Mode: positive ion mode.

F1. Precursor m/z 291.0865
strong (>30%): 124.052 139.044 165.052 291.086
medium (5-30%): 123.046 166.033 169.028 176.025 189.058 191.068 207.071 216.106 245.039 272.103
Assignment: Ion formula C15H15O6+; adduct and structure open. A better scan would help confirm this. Some main peaks are unassigned, so the spectrum may be mixed. RT = 2.0 min

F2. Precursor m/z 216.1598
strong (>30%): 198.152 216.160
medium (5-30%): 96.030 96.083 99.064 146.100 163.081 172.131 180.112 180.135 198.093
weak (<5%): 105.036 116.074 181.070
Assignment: Ion formula C11H22NO3+; adduct and structure open. A better scan would help confirm this. RT = 2.2 min

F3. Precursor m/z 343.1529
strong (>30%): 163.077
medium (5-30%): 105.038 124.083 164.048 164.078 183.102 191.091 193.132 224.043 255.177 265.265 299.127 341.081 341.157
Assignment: Tentatively Di(propylene glycol) dibenzoate, CC(COCC(C)OC(=O)c1ccccc1)OC(=O)c1ccccc1 (C20H22O5, [M+H]+). Confidence 0.63. RT = 1.9 min.
Peak formulas, by exact mass: 299.127 C18H19O4+ (C2H4O lost) | 255.177 C18H23O+ (C2O4 lost) | 191.091 C8H15O5+ | 183.102 C10H15O3+ | 163.077 C10H11O2+
Ranked candidates for C20H22O5 [M+H]+: Di(propylene glycol) dibenzoate, CC(COCC(C)OC(=O)c1ccccc1)OC(=O)c1ccccc1, p=63% | 2-(2-benzoyloxypropoxy)propyl benzoate, CC(COC(=O)c1ccccc1)OCC(C)OC(=O)c1ccccc1, p=3% | none of these, p=34%

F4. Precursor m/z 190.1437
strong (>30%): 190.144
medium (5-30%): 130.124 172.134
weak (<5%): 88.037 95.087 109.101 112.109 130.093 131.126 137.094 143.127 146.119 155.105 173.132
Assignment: Likely formula C9H19NO3 ([M+H]+, ion C9H20NO3+). A better scan would help confirm this. Confidence 0.88. RT = 2.0 min.
Peak formulas, by exact mass: 190.144 precursor | 172.134 C9H18NO2+ (H2O lost) | 155.105 C9H15O2+ (H2O + NH3 lost) | 146.119 C7H16NO2+ (C2H4O lost) | 130.124 C7H16NO+ (C2H4O2 lost) | 95.087 C7H11+ (C2H9NO3 lost)
Ranked candidates for C9H19NO3 [M+H]+: CCCCCC(O)C(N)CC(=O)O (in silico), p=11% | none of these, p=89%

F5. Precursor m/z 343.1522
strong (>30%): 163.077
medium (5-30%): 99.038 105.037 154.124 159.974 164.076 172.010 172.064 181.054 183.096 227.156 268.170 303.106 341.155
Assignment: Tentatively Di(propylene glycol) dibenzoate, CC(COCC(C)OC(=O)c1ccccc1)OC(=O)c1ccccc1 (C20H22O5, [M+H]+). Confidence 0.54. RT = 2.0 min.
Peak formulas, by exact mass: 163.077 C10H11O2+
Ranked candidates for C20H22O5 [M+H]+: Di(propylene glycol) dibenzoate, CC(COCC(C)OC(=O)c1ccccc1)OC(=O)c1ccccc1, p=54% | 2-(2-benzoyloxypropoxy)propyl benzoate, CC(COC(=O)c1ccccc1)OCC(C)OC(=O)c1ccccc1, p=6% | 3-(3-benzoyloxypropoxy)propyl benzoate, O=C(OCCCOCCCOC(=O)c1ccccc1)c1ccccc1, p=5% | none of these, p=35%

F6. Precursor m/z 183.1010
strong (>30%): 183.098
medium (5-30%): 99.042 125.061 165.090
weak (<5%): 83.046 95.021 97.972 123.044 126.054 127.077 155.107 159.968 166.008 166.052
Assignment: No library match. Formula: undetermined. Neutral losses: H2O to 165.090, CO to 155.107. RT = 1.9 min

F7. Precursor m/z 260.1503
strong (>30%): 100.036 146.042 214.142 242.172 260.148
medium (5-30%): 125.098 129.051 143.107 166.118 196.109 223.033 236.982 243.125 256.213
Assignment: Ion formula C12H22NO5+; adduct and structure open. A better scan would help confirm this. RT = 2.1 min

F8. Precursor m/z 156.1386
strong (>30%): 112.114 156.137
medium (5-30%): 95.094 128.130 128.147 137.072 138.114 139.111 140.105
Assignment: Ion formula C9H18NO+; adduct and structure open. A better scan would help confirm this. RT = 2.2 min

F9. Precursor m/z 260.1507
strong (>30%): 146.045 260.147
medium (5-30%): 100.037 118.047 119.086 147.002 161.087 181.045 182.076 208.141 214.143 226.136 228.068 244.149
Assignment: Tentative composition C12H22NO5+. A better scan would help confirm this. RT = 2.1 min

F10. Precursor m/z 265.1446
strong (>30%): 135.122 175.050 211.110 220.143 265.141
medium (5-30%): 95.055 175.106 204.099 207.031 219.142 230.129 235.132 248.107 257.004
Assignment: Tentative composition C15H21O4+. A better scan would help confirm this. Some main peaks are unassigned, so the spectrum may be mixed. RT = 2.0 min

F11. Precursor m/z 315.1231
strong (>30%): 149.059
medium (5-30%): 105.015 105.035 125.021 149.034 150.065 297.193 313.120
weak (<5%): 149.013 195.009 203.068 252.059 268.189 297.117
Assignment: [M+H]+ of C18H18O5, probably Diethylene glycol dibenzoate, O=C(OCCOCCOC(=O)c1ccccc1)c1ccccc1. A better scan would help confirm this. Confidence 0.86. RT = 1.9 min.
Peak formulas, by exact mass: 149.059 C9H9O2+ | 105.035 C7H5O+ benzoyl
Ranked candidates for C18H18O5 [M+H]+: Diethylene glycol dibenzoate, O=C(OCCOCCOC(=O)c1ccccc1)c1ccccc1, p=86% | none of these, p=14%

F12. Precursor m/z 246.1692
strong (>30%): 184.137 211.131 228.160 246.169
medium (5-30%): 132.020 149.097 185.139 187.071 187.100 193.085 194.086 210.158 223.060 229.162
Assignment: Tentative composition C12H24NO4+. RT = 2.0 min

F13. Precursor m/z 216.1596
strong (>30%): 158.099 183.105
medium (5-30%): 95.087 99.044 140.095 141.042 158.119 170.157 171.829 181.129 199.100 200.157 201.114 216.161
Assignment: Ion formula C11H22NO3+; adduct and structure open. A better scan would help confirm this. Some main peaks are unassigned, so the spectrum may be mixed. RT = 2.0 min

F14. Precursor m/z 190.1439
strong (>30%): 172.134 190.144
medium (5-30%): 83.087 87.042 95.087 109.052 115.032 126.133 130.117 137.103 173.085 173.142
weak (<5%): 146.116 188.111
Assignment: Ion formula C9H20NO3+; adduct and structure open. A better scan would help confirm this. RT = 2.1 min

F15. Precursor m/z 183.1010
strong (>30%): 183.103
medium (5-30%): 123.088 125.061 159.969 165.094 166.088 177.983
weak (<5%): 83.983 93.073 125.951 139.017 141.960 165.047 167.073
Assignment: Ion formula C10H15O3+; adduct and structure open. A better scan would help confirm this. RT = 1.9 min

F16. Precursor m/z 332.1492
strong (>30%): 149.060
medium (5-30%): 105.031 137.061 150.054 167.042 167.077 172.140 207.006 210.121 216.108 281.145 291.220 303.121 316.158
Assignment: Tentative composition C18H22NO5+. Confidence 0.57. RT = 2.2 min.
Peak formulas, by exact mass: 303.121 C17H19O5+ (CH3N lost) | 150.054 C8H8NO2+ | 149.060 C9H9O2+ | 137.061 C8H9O2+
Ranked candidates for C18H18O5 [M+NH4]+: Diethylene glycol dibenzoate, O=C(OCCOCCOC(=O)c1ccccc1)c1ccccc1, p=18% | none of these, p=82%

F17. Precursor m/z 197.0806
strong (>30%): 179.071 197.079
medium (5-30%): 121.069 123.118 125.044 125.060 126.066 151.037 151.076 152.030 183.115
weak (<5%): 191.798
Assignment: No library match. Formula: undetermined. Neutral losses: H2O to 179.071, CH2O2 to 151.076. RT = 2.2 min

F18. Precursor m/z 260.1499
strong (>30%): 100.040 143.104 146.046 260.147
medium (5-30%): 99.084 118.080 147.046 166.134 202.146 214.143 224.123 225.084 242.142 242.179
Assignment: Likely formula C12H21NO5 ([M+H]+, ion C12H22NO5+). Likely class: Carboxylic acids and derivatives. A better scan would help confirm this. Confidence 0.88. RT = 2.1 min.
Peak formulas, by exact mass: 260.147 precursor | 214.143 C11H20NO3+ (CH2O2 lost) | 202.146 C10H20NO3+ (C2H2O2 lost) | 146.046 C5H8NO4+ | 100.040 C4H6NO2+
Ranked candidates for C12H21NO5 [M+H]+: CCCCCC(=O)CC(NC(C)C(=O)O)C(=O)O (in silico), p=16% | none of these, p=84%

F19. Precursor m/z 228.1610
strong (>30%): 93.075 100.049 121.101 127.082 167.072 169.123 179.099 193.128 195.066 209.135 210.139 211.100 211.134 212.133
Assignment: Tentative composition C12H22NO3+. A better scan would help confirm this. RT = 2.2 min

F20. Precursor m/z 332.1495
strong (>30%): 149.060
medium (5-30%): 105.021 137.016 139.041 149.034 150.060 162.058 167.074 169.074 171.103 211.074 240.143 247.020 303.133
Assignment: Tentative composition C18H22NO5+. Confidence 0.55. RT = 2.1 min.
Peak formulas, by exact mass: 211.074 C14H11O2+ | 171.103 C9H15O3+ | 149.060 C9H9O2+ | 139.041 C7H7O3+

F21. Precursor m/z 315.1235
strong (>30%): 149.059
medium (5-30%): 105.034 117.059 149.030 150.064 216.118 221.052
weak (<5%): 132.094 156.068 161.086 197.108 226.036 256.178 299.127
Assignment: [M+H]+ of C18H18O5, probably Diethylene glycol dibenzoate, O=C(OCCOCCOC(=O)c1ccccc1)c1ccccc1. A better scan would help confirm this. Confidence 0.71. RT = 2.0 min.
Peak formulas, by exact mass: 149.059 C9H9O2+ | 105.034 C7H5O+ benzoyl
Ranked candidates for C18H18O5 [M+H]+: Diethylene glycol dibenzoate, O=C(OCCOCCOC(=O)c1ccccc1)c1ccccc1, p=71% | none of these, p=29%

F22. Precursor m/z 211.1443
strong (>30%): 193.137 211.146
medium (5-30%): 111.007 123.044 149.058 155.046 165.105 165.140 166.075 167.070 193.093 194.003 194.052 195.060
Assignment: Ion formula C11H19N2O2+; adduct and structure open. A better scan would help confirm this. RT = 2.1 min

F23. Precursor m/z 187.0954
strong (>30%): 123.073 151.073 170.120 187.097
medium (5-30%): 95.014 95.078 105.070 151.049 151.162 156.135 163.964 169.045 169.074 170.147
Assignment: Tentative composition C9H15O4+. A better scan would help confirm this. RT = 2.3 min

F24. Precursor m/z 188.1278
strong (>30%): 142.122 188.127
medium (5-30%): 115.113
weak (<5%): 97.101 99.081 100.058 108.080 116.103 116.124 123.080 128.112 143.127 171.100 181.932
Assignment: Tentatively 2-amino-4-oxononanoic acid, CCCCCC(=O)CC(N)C(=O)O (C9H17NO3, [M+H]+). Likely class: Carboxylic acids and derivatives. Confidence 0.62. RT = 2.0 min.
Peak formulas, by exact mass: 188.127 precursor | 142.122 C8H16NO+ (CH2O2 lost) | 115.113 C7H15O+ (C2H3NO2 lost) | 99.081 C6H11O+ (C3H7NO2 lost) | 97.101 C7H13+ (C2H5NO3 lost)
Ranked candidates for C9H17NO3 [M+H]+: 2-amino-4-oxononanoic acid, CCCCCC(=O)CC(N)C(=O)O, p=62% | none of these, p=38%

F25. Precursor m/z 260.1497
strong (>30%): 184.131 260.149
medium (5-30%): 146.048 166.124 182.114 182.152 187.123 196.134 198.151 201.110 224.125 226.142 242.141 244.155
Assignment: Tentative composition C12H22NO5+. A better scan would help confirm this. RT = 2.2 min

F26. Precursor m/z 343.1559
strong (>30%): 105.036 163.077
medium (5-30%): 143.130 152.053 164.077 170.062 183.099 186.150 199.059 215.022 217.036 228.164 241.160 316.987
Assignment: [M+H]+ of C20H22O5; a weak lead is Di(propylene glycol) dibenzoate, CC(COCC(C)OC(=O)c1ccccc1)OC(=O)c1ccccc1 or something close to it. Confidence 0.57. RT = 2.0 min.
Peak formulas, by exact mass: 241.160 C17H21O+ | 199.059 C9H11O5+ | 163.077 C10H11O2+
Ranked candidates for C20H22O5 [M+H]+: Di(propylene glycol) dibenzoate, CC(COCC(C)OC(=O)c1ccccc1)OC(=O)c1ccccc1, p=43% | none of these, p=57%

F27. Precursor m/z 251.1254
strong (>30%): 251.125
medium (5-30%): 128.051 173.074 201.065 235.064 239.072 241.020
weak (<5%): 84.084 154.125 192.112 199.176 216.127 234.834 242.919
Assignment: Tentative composition C12H20NaO4+. Another ion of the same compound would help confirm this. RT = 2.2 min

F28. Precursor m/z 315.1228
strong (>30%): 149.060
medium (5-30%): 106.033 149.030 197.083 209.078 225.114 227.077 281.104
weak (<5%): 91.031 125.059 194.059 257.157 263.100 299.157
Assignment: Tentative composition C18H19O5+. Confidence 0.54. RT = 2.2 min.
Peak formulas, by exact mass: 149.060 C9H9O2+ | 125.059 C7H9O2+
Ranked candidates for C18H18O5 [M+H]+: Diethylene glycol dibenzoate, O=C(OCCOCCOC(=O)c1ccccc1)c1ccccc1, p=43% | none of these, p=57%

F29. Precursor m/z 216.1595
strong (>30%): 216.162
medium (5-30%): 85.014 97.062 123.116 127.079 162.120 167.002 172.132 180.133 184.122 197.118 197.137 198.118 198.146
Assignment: Tentative composition C11H22NO3+. RT = 2.2 min

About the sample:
Organism or sample type: Homo sapiens
Instrument: maXis
Clinical group: deceased
Extract: 80% methanol
Material: skin swab
Treatment: decomposition of donor body outdoors
Method: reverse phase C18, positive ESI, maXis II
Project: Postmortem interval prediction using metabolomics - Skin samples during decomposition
